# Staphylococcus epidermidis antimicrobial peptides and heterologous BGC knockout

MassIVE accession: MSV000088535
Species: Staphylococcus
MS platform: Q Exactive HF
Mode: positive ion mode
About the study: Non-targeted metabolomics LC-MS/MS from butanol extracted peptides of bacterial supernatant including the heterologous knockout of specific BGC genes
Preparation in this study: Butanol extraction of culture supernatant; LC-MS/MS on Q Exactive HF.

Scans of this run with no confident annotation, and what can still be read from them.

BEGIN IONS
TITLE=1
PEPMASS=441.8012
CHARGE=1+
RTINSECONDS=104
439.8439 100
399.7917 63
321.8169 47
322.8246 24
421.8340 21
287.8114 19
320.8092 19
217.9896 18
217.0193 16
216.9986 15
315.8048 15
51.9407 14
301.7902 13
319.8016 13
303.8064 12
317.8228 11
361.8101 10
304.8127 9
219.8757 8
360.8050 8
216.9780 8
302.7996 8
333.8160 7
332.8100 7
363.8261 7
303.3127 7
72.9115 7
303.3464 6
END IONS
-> Reads as inorganic or metal-containing ion.

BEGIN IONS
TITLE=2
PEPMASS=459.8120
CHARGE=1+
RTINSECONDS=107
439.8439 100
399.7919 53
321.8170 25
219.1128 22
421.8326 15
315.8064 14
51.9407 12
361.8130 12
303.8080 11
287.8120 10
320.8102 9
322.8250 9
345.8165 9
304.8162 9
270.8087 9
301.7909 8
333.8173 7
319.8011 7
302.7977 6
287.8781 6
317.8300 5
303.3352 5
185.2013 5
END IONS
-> Reads as inorganic or metal-containing ion.

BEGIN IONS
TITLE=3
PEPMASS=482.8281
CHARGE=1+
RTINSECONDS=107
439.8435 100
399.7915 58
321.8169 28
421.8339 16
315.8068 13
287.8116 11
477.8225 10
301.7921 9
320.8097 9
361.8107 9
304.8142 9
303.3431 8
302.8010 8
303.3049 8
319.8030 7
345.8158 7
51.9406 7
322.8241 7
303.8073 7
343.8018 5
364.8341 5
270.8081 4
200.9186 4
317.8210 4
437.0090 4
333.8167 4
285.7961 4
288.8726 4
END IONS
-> Reads as inorganic or metal-containing ion.

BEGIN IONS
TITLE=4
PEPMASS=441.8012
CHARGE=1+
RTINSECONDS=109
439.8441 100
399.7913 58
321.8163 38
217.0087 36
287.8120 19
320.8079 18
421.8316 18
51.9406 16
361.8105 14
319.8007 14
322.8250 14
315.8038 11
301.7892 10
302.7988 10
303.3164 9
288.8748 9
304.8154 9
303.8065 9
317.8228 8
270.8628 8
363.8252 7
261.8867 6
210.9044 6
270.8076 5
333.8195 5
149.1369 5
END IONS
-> Reads as inorganic or metal-containing ion.

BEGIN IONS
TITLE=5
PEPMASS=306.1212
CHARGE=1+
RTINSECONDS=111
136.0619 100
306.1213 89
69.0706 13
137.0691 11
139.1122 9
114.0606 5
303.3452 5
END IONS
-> By mass alone: 139.1122 C9H15O+, 136.0619 C5H6N5+. No confident formula. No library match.

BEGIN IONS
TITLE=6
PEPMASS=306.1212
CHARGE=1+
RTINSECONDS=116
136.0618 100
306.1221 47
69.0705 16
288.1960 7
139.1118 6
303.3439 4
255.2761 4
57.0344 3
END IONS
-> By mass alone: 139.1118 C9H15O+, 136.0618 C5H6N5+, 69.0705 C5H9+. No confident formula. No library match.

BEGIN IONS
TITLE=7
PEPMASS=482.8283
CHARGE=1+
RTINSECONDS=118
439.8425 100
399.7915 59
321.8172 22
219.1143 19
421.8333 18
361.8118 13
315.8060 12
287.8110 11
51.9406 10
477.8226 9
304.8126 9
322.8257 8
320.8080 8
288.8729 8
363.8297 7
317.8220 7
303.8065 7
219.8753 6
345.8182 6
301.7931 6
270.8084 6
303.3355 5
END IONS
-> Reads as inorganic or metal-containing ion.

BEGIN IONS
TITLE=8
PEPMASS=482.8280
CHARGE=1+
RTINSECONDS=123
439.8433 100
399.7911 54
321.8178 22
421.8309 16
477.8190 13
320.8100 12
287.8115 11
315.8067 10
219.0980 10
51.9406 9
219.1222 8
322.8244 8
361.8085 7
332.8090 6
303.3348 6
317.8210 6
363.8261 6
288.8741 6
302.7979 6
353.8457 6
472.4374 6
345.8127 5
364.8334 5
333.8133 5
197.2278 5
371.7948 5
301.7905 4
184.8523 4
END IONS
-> Reads as inorganic or metal-containing ion.

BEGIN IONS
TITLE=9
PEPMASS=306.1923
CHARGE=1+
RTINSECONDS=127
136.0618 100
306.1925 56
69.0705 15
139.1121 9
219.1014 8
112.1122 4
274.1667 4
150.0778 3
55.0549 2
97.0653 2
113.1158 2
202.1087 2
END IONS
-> Tentative formulas, best first: C15H24N5O2+ (84% of fragment height). The first would be C15H23N5O2 as [M+H]+. Assuming C15H24N5O2+: fragment formulas: 139.1121 C9H15O+, 136.0618 C5H6N5+, 112.1122 C7H14N+, 69.0705 C5H9+. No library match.

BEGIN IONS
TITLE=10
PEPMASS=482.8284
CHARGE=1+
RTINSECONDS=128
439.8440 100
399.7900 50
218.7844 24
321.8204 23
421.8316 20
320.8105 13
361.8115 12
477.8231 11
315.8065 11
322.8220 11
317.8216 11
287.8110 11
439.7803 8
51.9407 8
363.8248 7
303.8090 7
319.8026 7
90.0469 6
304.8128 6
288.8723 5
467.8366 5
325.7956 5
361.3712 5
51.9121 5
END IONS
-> Reads as inorganic or metal-containing ion.

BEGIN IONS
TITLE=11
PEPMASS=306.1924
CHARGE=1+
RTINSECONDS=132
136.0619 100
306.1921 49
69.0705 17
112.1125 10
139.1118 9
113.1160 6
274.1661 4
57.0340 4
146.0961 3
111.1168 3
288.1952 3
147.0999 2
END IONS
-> By mass alone: 139.1118 C9H15O+, 136.0619 C5H6N5+, 112.1125 C7H14N+, 69.0705 C5H9+. Tentative formulas, best first: C15H24N5O2+ (63% of fragment height). The first would be C15H23N5O2 as [M+H]+. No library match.

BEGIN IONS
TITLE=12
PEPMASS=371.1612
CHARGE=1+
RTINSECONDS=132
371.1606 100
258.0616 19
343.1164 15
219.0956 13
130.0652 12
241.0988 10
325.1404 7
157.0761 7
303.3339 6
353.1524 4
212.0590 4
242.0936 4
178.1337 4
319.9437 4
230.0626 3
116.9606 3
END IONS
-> Mass differences fit H2O to 353.1524. Ion formula probably C21H19N6O+. This scan alone may not settle the call.

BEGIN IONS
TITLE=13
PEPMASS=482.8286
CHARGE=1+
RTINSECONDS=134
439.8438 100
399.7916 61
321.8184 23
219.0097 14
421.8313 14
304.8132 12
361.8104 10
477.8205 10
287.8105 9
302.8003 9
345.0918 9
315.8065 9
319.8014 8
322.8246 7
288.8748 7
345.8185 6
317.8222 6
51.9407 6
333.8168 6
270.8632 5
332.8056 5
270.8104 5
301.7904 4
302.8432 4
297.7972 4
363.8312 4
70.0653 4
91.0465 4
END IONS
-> Reads as inorganic or metal-containing ion.

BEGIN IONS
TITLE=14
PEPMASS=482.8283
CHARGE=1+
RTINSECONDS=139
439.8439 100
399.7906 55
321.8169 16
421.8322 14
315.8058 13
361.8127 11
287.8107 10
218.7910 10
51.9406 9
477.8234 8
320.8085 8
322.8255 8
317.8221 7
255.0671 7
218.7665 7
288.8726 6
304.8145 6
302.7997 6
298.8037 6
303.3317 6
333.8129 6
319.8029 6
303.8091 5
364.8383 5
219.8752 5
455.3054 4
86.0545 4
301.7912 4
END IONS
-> Reads as inorganic or metal-containing ion.

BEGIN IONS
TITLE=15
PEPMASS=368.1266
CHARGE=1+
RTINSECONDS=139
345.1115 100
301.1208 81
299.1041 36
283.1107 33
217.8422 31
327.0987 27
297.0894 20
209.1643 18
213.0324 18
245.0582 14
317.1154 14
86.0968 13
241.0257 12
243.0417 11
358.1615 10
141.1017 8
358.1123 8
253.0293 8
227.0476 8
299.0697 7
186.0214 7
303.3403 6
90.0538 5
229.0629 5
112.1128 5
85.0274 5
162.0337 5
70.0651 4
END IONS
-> Probably not a sample metabolite as such: iron adduct ion, FeC15H26N3O4+.

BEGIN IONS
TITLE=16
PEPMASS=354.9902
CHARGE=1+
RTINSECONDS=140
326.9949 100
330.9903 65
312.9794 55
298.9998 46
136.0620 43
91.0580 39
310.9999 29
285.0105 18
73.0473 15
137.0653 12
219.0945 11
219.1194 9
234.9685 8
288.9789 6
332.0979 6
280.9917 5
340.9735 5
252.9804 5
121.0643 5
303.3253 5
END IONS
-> Mass differences fit C2H2O to 312.9794. By mass alone: 136.0620 C5H6N5+. No confident formula. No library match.

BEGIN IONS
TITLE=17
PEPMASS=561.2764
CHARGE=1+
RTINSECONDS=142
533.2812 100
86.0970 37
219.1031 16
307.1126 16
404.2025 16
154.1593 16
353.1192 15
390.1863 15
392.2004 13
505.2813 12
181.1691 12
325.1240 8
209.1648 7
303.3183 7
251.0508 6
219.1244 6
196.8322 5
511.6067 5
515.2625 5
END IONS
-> By mass alone: 154.1593 C10H20N+, 86.0970 C5H12N+. No confident formula. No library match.

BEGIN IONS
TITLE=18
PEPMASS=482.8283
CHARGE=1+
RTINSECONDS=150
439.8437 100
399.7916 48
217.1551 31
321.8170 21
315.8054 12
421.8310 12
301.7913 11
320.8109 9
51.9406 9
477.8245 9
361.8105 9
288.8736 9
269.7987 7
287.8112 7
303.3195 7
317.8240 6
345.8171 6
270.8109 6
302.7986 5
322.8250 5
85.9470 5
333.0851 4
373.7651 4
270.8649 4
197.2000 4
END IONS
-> Reads as inorganic or metal-containing ion.

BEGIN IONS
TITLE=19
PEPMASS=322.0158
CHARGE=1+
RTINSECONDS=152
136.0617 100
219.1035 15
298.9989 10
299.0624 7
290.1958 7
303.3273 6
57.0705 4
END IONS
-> No confident formula. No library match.
